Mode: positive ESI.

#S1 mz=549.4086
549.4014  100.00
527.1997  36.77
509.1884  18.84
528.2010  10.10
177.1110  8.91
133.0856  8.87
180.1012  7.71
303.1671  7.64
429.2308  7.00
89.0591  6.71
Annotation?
Tentative composition C30H53N4O5+. This scan alone may not settle the call. It comes off at 4.8 min.

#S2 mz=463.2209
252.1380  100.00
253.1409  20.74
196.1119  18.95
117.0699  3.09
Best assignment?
Likely desmethyl loperamide, CNC(=O)C(CCN1CCC(O)(c2ccc(Cl)cc2)CC1)(c1ccccc1)c1ccccc1 (C28H31ClN2O2, [M+H]+). Likely class: Benzene and substituted derivatives. This scan alone may not settle the call. It comes off at 4.8 min.
Chance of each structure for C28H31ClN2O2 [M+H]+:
  desmethyl loperamide, CNC(=O)C(CCN1CCC(O)(c2ccc(Cl)cc2)CC1)(c1ccccc1)c1ccccc1: 0.82
  none of these: 0.18
Assigned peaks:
  252.1380: C17H18NO+ from *CCC(C(=O)NC)(c1ccccc1)c1ccccc1
  196.1119: C14H14N+

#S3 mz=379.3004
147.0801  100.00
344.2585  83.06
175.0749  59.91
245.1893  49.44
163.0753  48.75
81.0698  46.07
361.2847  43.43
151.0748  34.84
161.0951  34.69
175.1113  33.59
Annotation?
Tentative composition C22H39N2O3+. It comes off at 4.9 min.
Assigned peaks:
  361.2847: C22H37N2O2+ (H2O lost)
  344.2585: C22H34NO2+ (H2O + NH3 lost)
  245.1893: C17H25O+ (C5H14N2O2 lost)
  175.1113: C12H15O+
  175.0749: C11H11O2+
  163.0753: C10H11O2+
  161.0951: C11H13O+
  151.0748: C9H11O2+
  147.0801: C10H11O+
  81.0698: C6H9+

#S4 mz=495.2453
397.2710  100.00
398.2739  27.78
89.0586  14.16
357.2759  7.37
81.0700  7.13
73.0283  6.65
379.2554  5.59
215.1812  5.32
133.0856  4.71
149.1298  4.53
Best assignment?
Tentative composition C24H40NaO7S+. This scan alone may not settle the call. It comes off at 4.9 min.
Assigned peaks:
  397.2710: C24H38NaO3+ (H2O4S lost)
  357.2759: C22H38NaO2+ (C2H2O5S lost)
  215.1812: C13H27S+
  81.0700: C6H9+
  73.0283: C3H5O2+

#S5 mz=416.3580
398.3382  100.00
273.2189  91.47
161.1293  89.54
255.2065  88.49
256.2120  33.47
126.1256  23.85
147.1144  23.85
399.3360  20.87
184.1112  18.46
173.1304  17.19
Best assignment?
Likely Tomatidine, CC1CCC2(NC1)OC1CC3C4CCC5CC(O)CCC5(C)C4CCC3(C)C1C2C (C27H45NO2, [M+H]+). Likely class: Steroids and steroid derivatives. It comes off at 5.0 min.
Chance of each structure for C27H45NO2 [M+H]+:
  Tomatidine, CC1CCC2(NC1)OC1CC3C4CCC5CC(O)CCC5(C)C4CCC3(C)C1C2C: 0.87
  none of these: 0.13
Assigned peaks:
  398.3382: C27H44NO+ (H2O lost)
  273.2189: C19H29O+ (C8H17NO lost)
  255.2065: C19H27+ (C8H19NO2 lost)
  184.1112: C13H14N+
  173.1304: C13H17+
  147.1144: C11H15+
  126.1256: C8H16N+

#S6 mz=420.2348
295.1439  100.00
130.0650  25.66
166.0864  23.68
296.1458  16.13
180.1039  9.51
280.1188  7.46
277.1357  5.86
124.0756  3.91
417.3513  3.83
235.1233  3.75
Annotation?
Tentative composition C25H30N3O3+. It comes off at 5.1 min.
Assigned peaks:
  166.0864: C9H12NO2+
  130.0650: C9H8N+

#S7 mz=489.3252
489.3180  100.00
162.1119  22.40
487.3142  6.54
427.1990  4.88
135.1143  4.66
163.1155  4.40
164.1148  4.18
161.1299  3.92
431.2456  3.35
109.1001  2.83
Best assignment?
Tentative composition C27H46NaO6+. This scan alone may not settle the call. It comes off at 5.3 min.

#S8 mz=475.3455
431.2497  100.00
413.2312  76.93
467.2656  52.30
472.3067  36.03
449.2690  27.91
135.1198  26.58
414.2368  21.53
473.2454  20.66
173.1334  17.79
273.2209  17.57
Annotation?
Tentative composition C27H48NaO5+. Another ion of the same compound would help confirm this. It comes off at 5.4 min.

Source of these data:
Organism or sample type: Homo sapiens
Mass spectrometer: maXis
Preparation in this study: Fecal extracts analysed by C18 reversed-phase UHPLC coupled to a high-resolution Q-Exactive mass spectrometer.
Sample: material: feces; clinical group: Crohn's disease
Project: IBD Severity Part 2 Human Samples
